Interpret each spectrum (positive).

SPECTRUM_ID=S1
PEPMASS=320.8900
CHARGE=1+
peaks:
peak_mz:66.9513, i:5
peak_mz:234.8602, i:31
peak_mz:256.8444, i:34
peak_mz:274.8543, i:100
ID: Reads as inorganic or metal-containing ion. (p = 0.80). Retention time: 6.0 min.

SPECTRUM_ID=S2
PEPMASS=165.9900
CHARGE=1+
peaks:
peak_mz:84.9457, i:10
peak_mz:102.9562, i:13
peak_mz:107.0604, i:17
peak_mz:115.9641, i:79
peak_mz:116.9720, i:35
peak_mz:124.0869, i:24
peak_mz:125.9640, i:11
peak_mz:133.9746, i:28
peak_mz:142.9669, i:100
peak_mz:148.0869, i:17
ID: Reads as inorganic or metal-containing ion. (p = 0.80). Retention time: 6.0 min.

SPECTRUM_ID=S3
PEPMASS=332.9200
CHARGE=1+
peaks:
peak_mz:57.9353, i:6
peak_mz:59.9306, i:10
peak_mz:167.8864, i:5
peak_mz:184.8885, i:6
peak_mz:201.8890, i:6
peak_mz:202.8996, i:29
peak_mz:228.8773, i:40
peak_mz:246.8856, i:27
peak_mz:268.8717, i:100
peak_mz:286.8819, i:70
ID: Reads as inorganic or metal-containing ion. (p = 0.80). Retention time: 6.0 min.

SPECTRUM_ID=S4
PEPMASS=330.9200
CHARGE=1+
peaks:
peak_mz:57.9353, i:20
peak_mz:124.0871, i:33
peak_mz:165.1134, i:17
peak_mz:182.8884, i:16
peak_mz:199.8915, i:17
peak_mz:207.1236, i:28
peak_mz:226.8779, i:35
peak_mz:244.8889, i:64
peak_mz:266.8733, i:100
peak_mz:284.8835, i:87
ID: Reads as inorganic or metal-containing ion. (p = 0.80). Retention time: 6.0 min.

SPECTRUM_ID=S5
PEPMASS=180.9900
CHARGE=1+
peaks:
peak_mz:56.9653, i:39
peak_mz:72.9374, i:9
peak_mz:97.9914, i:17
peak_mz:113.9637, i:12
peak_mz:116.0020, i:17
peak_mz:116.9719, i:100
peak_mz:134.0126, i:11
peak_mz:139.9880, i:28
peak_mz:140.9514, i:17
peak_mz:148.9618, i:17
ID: Reads as inorganic or metal-containing ion. (p = 0.80). Retention time: 6.5 min.

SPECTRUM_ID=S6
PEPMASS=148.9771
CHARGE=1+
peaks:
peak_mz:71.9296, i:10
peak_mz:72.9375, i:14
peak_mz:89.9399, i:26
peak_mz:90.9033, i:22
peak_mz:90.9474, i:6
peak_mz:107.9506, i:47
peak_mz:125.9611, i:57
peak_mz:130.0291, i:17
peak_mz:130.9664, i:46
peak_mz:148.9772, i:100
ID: Reads as inorganic or metal-containing ion. (p = 0.80). Retention time: 8.0 min.

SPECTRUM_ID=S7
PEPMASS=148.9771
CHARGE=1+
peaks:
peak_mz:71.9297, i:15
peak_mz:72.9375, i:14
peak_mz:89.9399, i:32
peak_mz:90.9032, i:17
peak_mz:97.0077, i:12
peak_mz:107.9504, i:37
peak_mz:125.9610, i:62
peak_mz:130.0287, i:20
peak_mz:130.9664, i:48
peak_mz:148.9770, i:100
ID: Reads as inorganic or metal-containing ion. (p = 0.80). Retention time: 8.8 min.

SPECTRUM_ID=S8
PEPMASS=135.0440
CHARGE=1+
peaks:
peak_mz:50.1100, i:8
peak_mz:56.9652, i:11
peak_mz:60.1343, i:9
peak_mz:69.4118, i:12
peak_mz:69.6804, i:9
peak_mz:107.0490, i:100, label:C7H7O+ loss of CO
peak_mz:135.0441, i:42, label:C8H7O2+ precursor
ID: Ion formula C8H7O2+; adduct and structure open. This scan alone may not settle the call. (p = 0.98). Retention time: 9.8 min.
Structure candidates for C8H8O3 [M+H-H2O]+, most likely first: 2',4'-dihydroxyacetophenone, CC(=O)c1ccc(O)cc1O, p=21% | none of these, p=79%

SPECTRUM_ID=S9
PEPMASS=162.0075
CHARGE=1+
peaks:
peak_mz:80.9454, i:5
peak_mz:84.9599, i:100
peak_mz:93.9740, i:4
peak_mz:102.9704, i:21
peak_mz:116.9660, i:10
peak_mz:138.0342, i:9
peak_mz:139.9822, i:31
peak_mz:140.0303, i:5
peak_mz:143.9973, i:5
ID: Reads as inorganic or metal-containing ion. (p = 0.80). Retention time: 9.8 min.

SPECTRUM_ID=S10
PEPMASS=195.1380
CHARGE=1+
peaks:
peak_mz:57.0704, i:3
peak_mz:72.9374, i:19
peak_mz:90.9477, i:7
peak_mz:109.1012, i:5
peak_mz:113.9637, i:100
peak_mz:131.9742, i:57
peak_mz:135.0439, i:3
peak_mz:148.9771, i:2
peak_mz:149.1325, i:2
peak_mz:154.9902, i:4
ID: Ion C12H19O2+, likely [M+H]+ of C12H18O2; structure open. Much of the strong signal is not assigned to this ion. Retention time: 10.3 min.

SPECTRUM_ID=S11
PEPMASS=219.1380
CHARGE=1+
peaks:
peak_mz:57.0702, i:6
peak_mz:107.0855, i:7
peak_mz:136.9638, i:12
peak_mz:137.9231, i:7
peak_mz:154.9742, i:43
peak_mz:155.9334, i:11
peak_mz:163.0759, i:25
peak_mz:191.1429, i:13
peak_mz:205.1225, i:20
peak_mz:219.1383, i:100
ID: Best ion formula, uncertain: C14H19O2+. The call may need more than this one scan. Retention time: 10.4 min.

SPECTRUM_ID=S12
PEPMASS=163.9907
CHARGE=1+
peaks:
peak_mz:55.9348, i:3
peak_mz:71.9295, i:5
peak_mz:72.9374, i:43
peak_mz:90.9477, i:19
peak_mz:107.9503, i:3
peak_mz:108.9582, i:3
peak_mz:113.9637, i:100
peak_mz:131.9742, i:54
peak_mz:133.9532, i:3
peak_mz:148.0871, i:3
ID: Reads as inorganic or metal-containing ion. (p = 0.80). Retention time: 10.5 min.

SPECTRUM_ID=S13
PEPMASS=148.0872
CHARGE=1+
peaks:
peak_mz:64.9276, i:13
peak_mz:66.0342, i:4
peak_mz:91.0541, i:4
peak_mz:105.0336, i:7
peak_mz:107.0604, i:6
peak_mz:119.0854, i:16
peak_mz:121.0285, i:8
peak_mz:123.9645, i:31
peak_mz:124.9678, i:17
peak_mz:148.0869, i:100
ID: Best ion formula, uncertain: C8H10N3+. This scan alone may not settle the call. Retention time: 10.5 min.

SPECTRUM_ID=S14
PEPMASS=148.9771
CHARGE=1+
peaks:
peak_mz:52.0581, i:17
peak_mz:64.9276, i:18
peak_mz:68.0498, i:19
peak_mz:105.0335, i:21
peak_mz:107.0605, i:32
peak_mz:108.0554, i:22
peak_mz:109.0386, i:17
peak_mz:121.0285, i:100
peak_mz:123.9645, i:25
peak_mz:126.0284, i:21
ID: Unknown. Retention time: 10.6 min.

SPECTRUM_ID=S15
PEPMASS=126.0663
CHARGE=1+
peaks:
peak_mz:55.0375, i:2
peak_mz:55.0547, i:2, label:C4H7+ loss of CHN3O
peak_mz:57.9353, i:3
peak_mz:59.0609, i:3, label:C2H7N2+ loss of C3HNO
peak_mz:84.0444, i:15, label:C4H6NO+ loss of CH2N2
peak_mz:84.9459, i:4
peak_mz:126.0663, i:100, label:C5H8N3O+ precursor
ID: [M+H]+ of C5H7N3O; best candidate, uncertain: 2-amino-4-hydroxy-6-methylpyrimidine, Cc1cc(O)nc(N)n1. (p = 0.57). Retention time: 10.7 min.
Structure candidates for C5H7N3O [M+H]+, most likely first: 2-amino-4-hydroxy-6-methylpyrimidine, Cc1cc(O)nc(N)n1, p=57% | oxazine-2-carboximidamide, N=C(N)N1C=CC=CO1, p=3% | none of these, p=40%

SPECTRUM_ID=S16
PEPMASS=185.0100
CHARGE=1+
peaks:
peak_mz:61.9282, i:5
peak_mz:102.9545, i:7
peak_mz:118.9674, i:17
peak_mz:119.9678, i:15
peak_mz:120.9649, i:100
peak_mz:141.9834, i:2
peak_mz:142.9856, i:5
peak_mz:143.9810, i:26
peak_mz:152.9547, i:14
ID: Reads as inorganic or metal-containing ion. (p = 0.80). Retention time: 12.9 min.

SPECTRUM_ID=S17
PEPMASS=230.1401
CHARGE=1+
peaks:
peak_mz:91.0739, i:2
peak_mz:148.0870, i:26, label:C8H10N3+ loss of C4H6N2
peak_mz:185.0829, i:3, label:C10H9N4+ loss of C2H7N
peak_mz:188.0923, i:4, label:C9H10N5+ loss of C3H6
peak_mz:203.1808, i:3
peak_mz:230.1406, i:100, label:C12H16N5+ precursor
ID: Ion C12H16N5+, likely [M+H]+ of C12H15N5; structure open. (p = 0.79). Retention time: 13.7 min.

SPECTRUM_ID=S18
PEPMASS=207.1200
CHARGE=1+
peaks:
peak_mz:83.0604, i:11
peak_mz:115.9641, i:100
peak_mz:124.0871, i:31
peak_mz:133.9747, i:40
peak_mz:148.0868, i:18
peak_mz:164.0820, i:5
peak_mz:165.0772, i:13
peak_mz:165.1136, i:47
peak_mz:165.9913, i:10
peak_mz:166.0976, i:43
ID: Not annotated. Retention time: 13.7 min.

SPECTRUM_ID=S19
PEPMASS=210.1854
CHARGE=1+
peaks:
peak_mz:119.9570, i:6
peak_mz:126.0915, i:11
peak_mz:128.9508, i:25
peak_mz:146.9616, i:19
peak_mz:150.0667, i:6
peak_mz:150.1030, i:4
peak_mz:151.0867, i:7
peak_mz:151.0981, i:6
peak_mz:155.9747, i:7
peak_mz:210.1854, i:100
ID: Best ion formula, uncertain: C13H24NO+. Retention time: 13.8 min.

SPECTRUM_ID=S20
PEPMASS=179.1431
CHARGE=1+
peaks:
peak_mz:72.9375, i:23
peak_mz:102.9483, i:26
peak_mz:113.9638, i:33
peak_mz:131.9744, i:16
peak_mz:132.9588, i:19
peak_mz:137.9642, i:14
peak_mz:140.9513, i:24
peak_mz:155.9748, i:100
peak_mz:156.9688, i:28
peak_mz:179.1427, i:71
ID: Reads as inorganic or metal-containing ion. (p = 0.80). Retention time: 13.9 min.

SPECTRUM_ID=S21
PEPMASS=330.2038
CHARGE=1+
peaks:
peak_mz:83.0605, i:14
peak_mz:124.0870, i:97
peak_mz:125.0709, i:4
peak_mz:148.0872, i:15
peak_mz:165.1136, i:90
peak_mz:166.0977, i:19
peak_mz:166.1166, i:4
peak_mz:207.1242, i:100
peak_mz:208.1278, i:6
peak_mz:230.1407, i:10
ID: Unknown. Retention time: 13.9 min.

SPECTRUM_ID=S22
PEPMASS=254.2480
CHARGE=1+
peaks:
peak_mz:55.0548, i:7, label:C4H7+
peak_mz:57.0704, i:9, label:C4H9+
peak_mz:60.0449, i:19, label:C2H6NO+
peak_mz:69.0703, i:23, label:C5H9+
peak_mz:83.0857, i:24, label:C6H11+
peak_mz:97.1012, i:9, label:C7H13+
peak_mz:111.1171, i:10, label:C8H15+
peak_mz:117.9595, i:9
peak_mz:212.2375, i:50, label:C14H30N+ loss of C2H2O
peak_mz:254.2479, i:100, label:C16H32NO+ precursor
ID: Ion C16H32NO+, likely [M+H]+ of C16H31NO; structure open. (p = 0.79). Retention time: 13.9 min.

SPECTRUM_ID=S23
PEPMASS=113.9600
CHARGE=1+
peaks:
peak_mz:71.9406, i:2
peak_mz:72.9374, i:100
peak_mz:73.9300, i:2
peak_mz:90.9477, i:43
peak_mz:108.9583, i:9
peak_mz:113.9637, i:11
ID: Reads as inorganic or metal-containing ion. (p = 0.80). Retention time: 14.0 min.

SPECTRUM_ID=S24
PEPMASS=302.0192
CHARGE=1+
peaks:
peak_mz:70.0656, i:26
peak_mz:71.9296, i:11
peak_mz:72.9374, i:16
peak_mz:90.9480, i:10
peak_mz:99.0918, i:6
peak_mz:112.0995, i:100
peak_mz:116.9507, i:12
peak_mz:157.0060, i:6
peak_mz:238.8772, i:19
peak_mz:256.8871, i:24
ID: Not annotated. Retention time: 14.0 min.

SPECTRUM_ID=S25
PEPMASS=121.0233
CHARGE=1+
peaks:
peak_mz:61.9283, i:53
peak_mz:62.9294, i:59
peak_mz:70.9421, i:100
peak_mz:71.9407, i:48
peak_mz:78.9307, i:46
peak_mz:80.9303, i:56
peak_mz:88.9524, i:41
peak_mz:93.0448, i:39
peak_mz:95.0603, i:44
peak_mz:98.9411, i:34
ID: Reads as inorganic or metal-containing ion. (p = 0.80). Retention time: 14.0 min.

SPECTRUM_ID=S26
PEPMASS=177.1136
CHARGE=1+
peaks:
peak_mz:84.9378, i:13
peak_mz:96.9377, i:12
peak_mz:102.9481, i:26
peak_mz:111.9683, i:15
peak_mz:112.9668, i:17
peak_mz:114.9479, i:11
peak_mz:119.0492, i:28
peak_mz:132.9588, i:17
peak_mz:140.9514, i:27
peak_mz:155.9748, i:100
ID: No confident match or formula. Retention time: 14.1 min.

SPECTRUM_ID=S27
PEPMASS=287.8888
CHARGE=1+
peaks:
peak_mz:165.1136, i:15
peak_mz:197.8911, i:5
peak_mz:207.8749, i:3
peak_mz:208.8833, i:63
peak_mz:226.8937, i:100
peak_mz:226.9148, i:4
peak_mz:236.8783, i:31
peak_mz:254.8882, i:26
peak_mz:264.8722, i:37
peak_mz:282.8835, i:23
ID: Reads as inorganic or metal-containing ion. (p = 0.80). Retention time: 14.3 min.

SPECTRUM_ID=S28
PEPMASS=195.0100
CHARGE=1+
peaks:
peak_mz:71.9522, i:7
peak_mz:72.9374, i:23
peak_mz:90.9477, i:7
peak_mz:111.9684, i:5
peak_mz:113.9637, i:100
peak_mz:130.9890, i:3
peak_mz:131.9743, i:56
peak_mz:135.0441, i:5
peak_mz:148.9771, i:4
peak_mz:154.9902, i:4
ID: Reads as inorganic or metal-containing ion. (p = 0.80). Retention time: 14.3 min.

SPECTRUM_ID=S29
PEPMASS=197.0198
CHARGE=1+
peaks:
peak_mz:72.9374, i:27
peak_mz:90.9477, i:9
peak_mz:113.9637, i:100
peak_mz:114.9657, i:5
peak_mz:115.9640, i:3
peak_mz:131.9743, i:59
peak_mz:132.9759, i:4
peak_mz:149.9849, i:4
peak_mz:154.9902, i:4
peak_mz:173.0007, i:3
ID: Reads as inorganic or metal-containing ion. (p = 0.80). Retention time: 14.4 min.

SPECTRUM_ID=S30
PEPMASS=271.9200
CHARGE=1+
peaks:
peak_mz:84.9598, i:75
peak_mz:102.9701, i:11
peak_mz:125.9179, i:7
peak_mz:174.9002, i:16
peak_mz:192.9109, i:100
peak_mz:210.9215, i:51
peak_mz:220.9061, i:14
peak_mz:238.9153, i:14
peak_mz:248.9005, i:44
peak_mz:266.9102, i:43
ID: Reads as inorganic or metal-containing ion. (p = 0.80). Retention time: 14.7 min.

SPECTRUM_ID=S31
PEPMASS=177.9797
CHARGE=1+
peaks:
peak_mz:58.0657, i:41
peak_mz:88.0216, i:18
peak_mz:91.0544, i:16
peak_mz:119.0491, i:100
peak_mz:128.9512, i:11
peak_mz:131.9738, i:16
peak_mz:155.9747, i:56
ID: Precursor loses CH2O2 to 131.9738. Retention time: 15.1 min.

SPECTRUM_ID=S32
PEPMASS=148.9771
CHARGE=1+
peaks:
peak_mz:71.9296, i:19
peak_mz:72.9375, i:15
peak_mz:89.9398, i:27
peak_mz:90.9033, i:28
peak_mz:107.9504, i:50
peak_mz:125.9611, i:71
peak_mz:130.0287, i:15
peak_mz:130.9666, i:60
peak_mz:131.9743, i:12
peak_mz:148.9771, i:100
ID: Reads as inorganic or metal-containing ion. (p = 0.80). Retention time: 15.3 min.

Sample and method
Mass spectrometer: Q Exactive
Study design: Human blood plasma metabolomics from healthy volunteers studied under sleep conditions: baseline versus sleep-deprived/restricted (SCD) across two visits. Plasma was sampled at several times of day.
Run type: blank
Method: C18 positive mode Q Exactive
Dataset: ONR Primary - Human-Plasma
